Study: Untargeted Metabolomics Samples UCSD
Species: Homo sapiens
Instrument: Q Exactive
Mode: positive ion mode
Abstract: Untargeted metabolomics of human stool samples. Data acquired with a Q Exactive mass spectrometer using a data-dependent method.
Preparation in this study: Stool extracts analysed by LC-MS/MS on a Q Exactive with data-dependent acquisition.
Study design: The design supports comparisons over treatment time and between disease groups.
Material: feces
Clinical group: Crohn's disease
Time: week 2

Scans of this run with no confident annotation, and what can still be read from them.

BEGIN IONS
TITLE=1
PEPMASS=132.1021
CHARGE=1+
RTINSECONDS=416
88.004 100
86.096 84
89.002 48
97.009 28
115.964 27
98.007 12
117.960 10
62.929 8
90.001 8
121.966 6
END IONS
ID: Composition C6H14NO2+; not identified further. Some main peaks are unassigned, so the spectrum may be mixed.

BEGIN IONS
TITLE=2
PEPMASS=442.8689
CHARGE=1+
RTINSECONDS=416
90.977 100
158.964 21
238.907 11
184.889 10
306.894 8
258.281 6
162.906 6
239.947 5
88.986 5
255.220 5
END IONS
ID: Likely inorganic or metal-containing ion.

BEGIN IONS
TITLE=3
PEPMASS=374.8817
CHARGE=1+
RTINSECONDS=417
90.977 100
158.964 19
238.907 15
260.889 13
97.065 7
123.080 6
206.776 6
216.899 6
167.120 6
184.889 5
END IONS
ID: Likely inorganic or metal-containing ion.
